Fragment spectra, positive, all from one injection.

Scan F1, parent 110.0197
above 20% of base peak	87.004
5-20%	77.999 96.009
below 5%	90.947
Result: Likely magnesium adduct ion: MgC2H4N3O+. It comes off at 3.8 min.

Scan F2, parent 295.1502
above 20% of base peak	295.150 [C14H24NaO5+ precursor]
5-20%	80.948 90.976 95.085 [C7H11+] 109.101 [C8H13+ (C6H11NaO5 lost)] 139.075 [C8H11O2+ (C6H13NaO3 lost)] 140.078 195.138 [C12H19O2+ (C2H5NaO3 lost)] 196.141
below 5%	79.054 [C6H7+] 81.070 [C6H9+] 83.085 [C6H11+] 84.960 99.044 [C5H7O2+ (C9H17NaO3 lost)] 111.080 [C7H11O+ (C7H13NaO4 lost)] 121.101 [C9H13+ (C5H11NaO5 lost)] 123.080 [C8H11O+ (C6H13NaO4 lost)] 125.096 [C8H13O+ (C6H11NaO4 lost)] 133.065 [C9H9O+ (C5H15NaO4 lost)] 149.132 [C11H17+ (C3H7NaO5 lost)] 161.131 [C12H17+ (C2H7NaO5 lost)] 259.167
Result: The ion is C14H24NaO5+. Another ion of the same compound would help confirm this. It comes off at 3.8 min.

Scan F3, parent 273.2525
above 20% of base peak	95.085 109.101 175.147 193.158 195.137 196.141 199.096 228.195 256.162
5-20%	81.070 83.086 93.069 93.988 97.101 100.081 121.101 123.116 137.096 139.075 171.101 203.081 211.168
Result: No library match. No confident formula. Mass differences fit C2H7N to 228.195. By mass alone: 97.101 C7H13+, 83.086 C6H11+. It comes off at 3.8 min.

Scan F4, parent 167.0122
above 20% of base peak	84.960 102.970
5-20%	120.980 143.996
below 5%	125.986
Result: Likely inorganic or metal-containing ion. It comes off at 3.9 min.

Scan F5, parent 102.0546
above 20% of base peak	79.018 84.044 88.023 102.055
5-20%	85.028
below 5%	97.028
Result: Likely formula C4H7NO2 ([M+H]+, ion C4H8NO2+). It comes off at 3.9 min.

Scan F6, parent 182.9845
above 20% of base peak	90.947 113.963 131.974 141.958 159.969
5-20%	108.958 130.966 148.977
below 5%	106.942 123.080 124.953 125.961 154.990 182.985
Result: Likely inorganic or metal-containing ion. It comes off at 3.9 min.

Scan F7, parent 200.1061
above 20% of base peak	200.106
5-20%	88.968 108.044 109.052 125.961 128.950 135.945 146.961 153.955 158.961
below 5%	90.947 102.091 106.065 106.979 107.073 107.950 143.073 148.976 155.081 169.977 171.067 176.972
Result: Likely formula C13H13NO ([M+H]+, ion C13H14NO+). It comes off at 4.0 min.

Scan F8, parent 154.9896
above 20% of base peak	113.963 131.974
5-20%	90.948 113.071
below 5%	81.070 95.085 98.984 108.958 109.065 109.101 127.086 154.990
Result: Likely inorganic or metal-containing ion. It comes off at 4.0 min.

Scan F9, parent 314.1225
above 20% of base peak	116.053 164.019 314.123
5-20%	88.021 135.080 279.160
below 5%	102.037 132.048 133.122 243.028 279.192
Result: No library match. Ranked ion formulas (unconfirmed): C15H24NO2S2+ (80% of fragment height). By mass alone: 135.080 C9H11O+. It comes off at 4.1 min.

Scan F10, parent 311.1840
above 20% of base peak	209.117 [C12H17O3+ (C5H10O2 lost)] 237.112 [C13H17O4+ (C4H10O lost)]
5-20%	153.054 [C8H9O3+ (C9H18O2 lost)] 255.122 [C13H19O5+ (C4H8 lost)] 293.174 [C17H25O4+ (H2O lost)] 311.184 [C17H27O5+ precursor]
below 5%	111.044 181.049 [C9H9O4+ (C8H18O lost)] 191.106 [C12H15O2+ (C5H12O3 lost)]
Result: Likely formula C17H26O5 ([M+H]+, ion C17H27O5+). It comes off at 4.2 min.

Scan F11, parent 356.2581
above 20% of base peak	91.054 [C7H7+] 264.195 [C16H26NO2+ (C7H8 lost)] 356.258 [C23H34NO2+ precursor]
5-20%	237.112
below 5%	116.107 [C6H14NO+] 209.117 255.122 293.174 300.195 [C19H26NO2+ (C4H8 lost)] 311.184
Result: Tentative composition C23H34NO2+. Likely class: Benzene and substituted derivatives. This scan alone may not settle the call. It comes off at 4.2 min.
Structure candidates for C23H34NO2 [M]+, most likely first: CC(C)(C)c1ccc(OCCOCC[N+](C)(C)Cc2ccccc2)cc1, p=0.12 | something else, p=0.88

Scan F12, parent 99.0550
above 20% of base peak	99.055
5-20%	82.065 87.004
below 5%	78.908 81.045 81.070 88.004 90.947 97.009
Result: Likely formula C4H6N2O ([M+H]+, ion C4H7N2O+). It comes off at 4.2 min.

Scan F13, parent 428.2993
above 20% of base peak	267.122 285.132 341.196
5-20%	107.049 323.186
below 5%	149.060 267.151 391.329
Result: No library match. Ranked ion formulas (unconfirmed): C23H42NO6+ (54% of fragment height). By mass alone: 107.049 C7H7O+. It comes off at 4.3 min.

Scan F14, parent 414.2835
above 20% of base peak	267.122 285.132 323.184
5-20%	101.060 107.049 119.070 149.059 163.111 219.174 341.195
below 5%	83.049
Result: The ion is C22H40NO6+. Some main peaks are unassigned, so the spectrum may be mixed. It comes off at 4.3 min.

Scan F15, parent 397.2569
above 20% of base peak	149.060 [C9H9O2+] 219.138 [C14H19O2+ (C8H18O4 lost)] 267.122 [C14H19O5+ (C8H18O lost)] 285.132 [C14H21O6+ (C8H16 lost)] 379.312
5-20%	80.948 101.059 [C5H9O2+] 107.049 [C7H7O+] 119.085 [C9H11+] 176.823 205.085 [C12H13O3+ (C10H24O3 lost)] 226.908 236.123 323.184 [C18H27O5+ (C4H10O lost)]
below 5%	107.937
Result: Tentatively CC(C)(C)c1cc(CCC(=O)OCC(CO)(CO)CO)cc(C(C)(C)C)c1O (C22H36O6, [M+H]+). This scan alone may not settle the call. It comes off at 4.3 min.
Structure candidates for C22H36O6 [M+H]+, most likely first: CC(C)(C)c1cc(CCC(=O)OCC(CO)(CO)CO)cc(C(C)(C)C)c1O, p=0.58 | CC(C)(C)c1cc(CCC(=O)C(O)C(CO)(CO)CO)cc(C(C)(C)C)c1O, p=0.03 | something else, p=0.39

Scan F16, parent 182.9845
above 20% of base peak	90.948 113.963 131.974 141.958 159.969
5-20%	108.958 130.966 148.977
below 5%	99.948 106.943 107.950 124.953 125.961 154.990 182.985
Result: Likely iron adduct ion: FeC5H7N2O2+. It comes off at 4.3 min.

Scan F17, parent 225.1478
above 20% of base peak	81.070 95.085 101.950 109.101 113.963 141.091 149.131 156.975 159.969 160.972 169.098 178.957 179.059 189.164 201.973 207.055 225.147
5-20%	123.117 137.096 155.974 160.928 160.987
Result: Likely formula C13H20O3 ([M+H]+, ion C13H21O3+). It comes off at 4.3 min.

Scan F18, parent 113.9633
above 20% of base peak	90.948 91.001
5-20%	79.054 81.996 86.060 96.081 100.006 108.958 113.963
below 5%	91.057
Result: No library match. No confident formula. It comes off at 4.3 min.

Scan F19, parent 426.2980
above 20% of base peak	91.054 [C7H7+] 426.299 [C27H40NO3+ precursor]
5-20%	116.107 [C6H14NO+] 334.237 [C20H32NO3+ (C7H8 lost)]
below 5%	250.180 [C15H24NO2+ (C12H16O lost)] 306.241 [C19H32NO2+ (C8H8O lost)]
Result: Likely formula C27H40NO3 ([M]+, ion C27H40NO3+). Likely class: Benzene and substituted derivatives. It comes off at 4.3 min.

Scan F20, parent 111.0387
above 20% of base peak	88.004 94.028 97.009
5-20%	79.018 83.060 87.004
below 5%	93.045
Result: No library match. No confident formula. It comes off at 4.4 min.

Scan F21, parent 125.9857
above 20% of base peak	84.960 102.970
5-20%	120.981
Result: Likely calcium adduct ion: CaC3H4NO2+. It comes off at 4.4 min.

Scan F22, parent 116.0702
above 20% of base peak	88.076 [C4H10NO+ (CO lost)] 116.070 [C5H10NO2+ precursor]
5-20%	92.999
below 5%	83.994
Result: Likely formula C5H9NO2 ([M+H]+, ion C5H10NO2+). It comes off at 4.4 min.

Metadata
Sample origin: Homo sapiens
MS platform: Q Exactive
Preparation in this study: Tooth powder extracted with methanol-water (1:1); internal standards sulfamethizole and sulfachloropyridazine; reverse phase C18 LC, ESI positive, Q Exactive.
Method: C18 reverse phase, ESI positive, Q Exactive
Clinical group: no disease reported
Extract: methanol-water (1:1)
Material: tooth powder
Dataset: phase2 1000 teeth
Repository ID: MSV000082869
